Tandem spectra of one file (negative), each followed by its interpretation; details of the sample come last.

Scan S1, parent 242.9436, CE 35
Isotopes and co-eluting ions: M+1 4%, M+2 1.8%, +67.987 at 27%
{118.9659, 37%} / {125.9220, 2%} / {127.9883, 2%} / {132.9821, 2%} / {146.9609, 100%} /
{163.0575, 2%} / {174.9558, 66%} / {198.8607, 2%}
Reads as inorganic or metal-containing ion. A better scan would help confirm this. Observed at 327 s.

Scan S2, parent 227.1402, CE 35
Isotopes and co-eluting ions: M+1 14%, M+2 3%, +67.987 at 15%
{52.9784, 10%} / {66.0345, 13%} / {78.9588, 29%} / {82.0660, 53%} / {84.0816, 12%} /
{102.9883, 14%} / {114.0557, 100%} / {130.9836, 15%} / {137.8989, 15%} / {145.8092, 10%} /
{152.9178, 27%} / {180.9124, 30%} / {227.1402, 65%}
Fragments: 114.0557 C5H8NO2-, 82.0660 C5H8N-. Likely Leucylproline, CC(C)CC(N)C(=O)N1CCCC1C(=O)O or a close isomer (C11H20N2O3, [M-H]-). Observed at 327 s.
Possible structures for C11H20N2O3 [M-H]- (probability): 74% Leucylproline, CC(C)CC(N)C(=O)N1CCCC1C(=O)O; 7% H-Ile-Pro-OH, CCC(C)C(N)C(=O)N1CCCC1C(=O)O; 19% not listed

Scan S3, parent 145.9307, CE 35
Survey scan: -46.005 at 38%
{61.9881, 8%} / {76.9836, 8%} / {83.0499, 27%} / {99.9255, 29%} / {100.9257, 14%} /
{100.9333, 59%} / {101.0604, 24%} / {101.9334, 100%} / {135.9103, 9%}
Reads as inorganic or metal-containing ion. Observed at 327 s.

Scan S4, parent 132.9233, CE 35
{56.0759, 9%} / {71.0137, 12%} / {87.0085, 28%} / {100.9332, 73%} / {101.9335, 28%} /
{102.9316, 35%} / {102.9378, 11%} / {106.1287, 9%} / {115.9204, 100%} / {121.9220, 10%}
Reads as inorganic or metal-containing ion. Observed at 327 s.

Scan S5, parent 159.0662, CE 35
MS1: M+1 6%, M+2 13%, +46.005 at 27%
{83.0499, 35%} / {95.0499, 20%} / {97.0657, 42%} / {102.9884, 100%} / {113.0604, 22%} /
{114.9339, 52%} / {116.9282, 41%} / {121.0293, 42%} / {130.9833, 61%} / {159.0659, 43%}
Tentative composition C7H11O4-. A better scan would help confirm this. Some main peaks are unassigned, so the spectrum may be mixed. Observed at 327 s.

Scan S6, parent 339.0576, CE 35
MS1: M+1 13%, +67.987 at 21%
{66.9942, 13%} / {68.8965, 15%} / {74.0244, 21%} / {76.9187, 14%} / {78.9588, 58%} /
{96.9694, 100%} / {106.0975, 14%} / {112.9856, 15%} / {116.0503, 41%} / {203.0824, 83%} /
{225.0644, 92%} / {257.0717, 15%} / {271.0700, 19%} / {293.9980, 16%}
Reads as inorganic or metal-containing ion. A better scan would help confirm this. Observed at 328 s.

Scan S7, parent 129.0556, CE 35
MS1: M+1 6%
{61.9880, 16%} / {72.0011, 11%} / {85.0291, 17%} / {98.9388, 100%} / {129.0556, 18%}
Tentative composition C6H9O3-. A better scan would help confirm this. Some main peaks are unassigned, so the spectrum may be mixed. Observed at 329 s.

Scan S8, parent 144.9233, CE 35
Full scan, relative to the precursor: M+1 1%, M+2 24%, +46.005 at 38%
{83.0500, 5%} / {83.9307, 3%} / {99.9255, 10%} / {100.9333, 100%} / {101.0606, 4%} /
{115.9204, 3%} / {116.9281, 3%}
Reads as inorganic or metal-containing ion. Observed at 329 s.

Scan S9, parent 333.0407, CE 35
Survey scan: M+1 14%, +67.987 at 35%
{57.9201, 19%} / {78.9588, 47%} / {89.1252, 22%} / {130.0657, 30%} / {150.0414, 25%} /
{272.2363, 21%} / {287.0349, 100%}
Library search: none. Tentative formulas, best first: C11H15N2O6P2- (score 0.14, explains 55%). Losses from the precursor: CH2O2 to 287.0349. Observed at 329 s.

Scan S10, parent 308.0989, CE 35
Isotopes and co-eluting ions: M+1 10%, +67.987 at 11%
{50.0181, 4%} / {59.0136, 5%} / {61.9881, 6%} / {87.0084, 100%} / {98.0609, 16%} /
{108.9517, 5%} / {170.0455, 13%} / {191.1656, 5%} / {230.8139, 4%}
Peaks explained: 98.0609 C5H8NO-, 87.0084 C3H3O3-. [M-H]- of C11H19NO9; best candidate, uncertain: N-acetylneuraminate, CC(=O)NC1C(O)CC(O)(C(=O)O)OC1C(O)C(O)CO. Observed at 329 s.
Possible structures for C11H19NO9 [M-H]- (probability): 52% N-acetylneuraminate, CC(=O)NC1C(O)CC(O)(C(=O)O)OC1C(O)C(O)CO; 8% Aceneuramic acid, CC(=O)NC(C(O)CC(=O)C(=O)O)C(O)C(O)C(O)CO; 40% not listed

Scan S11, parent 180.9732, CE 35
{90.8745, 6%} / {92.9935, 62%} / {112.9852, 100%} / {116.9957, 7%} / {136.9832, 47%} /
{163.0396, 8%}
Reads as inorganic or metal-containing ion. The spectrum may be mixed. Observed at 329 s.

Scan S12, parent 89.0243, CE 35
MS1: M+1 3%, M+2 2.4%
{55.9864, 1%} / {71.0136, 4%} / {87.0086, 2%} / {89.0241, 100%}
Likely formula C3H6O3 ([M-H]-, ion C3H5O3-). Observed at 330 s.
Possible structures for C3H6O3 [M-H]- (probability): 36% Dihydroxyacetone, O=C(CO)CO; 5% 1,1-dihydroxypropan-2-one, CC(=O)C(O)O; 4% Lactic acid, CC(O)C(=O)O; 55% not listed

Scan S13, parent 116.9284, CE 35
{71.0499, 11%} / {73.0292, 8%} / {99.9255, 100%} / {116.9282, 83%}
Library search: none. Formula: undetermined. Observed at 330 s.

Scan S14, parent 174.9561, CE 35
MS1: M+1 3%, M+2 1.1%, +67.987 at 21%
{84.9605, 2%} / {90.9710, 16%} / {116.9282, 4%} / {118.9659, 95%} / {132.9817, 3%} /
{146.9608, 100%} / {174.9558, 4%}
Reads as calcium adduct ion (CaC3H3O6-). Observed at 330 s.

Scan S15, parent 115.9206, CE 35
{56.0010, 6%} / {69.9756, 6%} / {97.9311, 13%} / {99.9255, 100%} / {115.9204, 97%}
Reads as inorganic or metal-containing ion. Observed at 330 s.

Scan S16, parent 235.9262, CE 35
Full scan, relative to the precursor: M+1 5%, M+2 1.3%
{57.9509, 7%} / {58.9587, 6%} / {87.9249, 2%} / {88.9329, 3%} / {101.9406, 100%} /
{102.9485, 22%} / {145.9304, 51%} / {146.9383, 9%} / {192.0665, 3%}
Reads as inorganic or metal-containing ion. Observed at 330 s.

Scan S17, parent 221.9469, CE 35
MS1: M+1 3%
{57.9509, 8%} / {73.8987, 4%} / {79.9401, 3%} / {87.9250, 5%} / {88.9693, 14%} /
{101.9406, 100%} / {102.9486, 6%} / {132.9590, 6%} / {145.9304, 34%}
Reads as inorganic or metal-containing ion. Observed at 330 s.

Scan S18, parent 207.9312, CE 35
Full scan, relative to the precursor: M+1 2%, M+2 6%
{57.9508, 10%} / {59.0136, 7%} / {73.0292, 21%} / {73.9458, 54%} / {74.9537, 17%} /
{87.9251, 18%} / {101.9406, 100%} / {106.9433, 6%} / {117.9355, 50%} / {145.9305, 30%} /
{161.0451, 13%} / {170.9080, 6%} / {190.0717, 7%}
Reads as inorganic or metal-containing ion. Observed at 330 s.

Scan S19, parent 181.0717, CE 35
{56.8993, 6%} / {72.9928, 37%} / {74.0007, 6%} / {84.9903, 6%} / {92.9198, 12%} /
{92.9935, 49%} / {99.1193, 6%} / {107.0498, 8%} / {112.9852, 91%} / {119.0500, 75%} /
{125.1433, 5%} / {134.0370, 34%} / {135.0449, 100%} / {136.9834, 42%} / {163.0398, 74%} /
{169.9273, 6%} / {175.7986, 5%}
Tentative composition C6H13O6-. Some main peaks are unassigned, so the spectrum may be mixed. The spectrum may be mixed. Observed at 331 s.

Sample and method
Sample origin: Homo sapiens
MS platform: Thermo Fusion Tribrid Orbitrap
Treatment: before FMT-AID
Clinical group: ulcerative colitis
Material: colon biopsy
Sample: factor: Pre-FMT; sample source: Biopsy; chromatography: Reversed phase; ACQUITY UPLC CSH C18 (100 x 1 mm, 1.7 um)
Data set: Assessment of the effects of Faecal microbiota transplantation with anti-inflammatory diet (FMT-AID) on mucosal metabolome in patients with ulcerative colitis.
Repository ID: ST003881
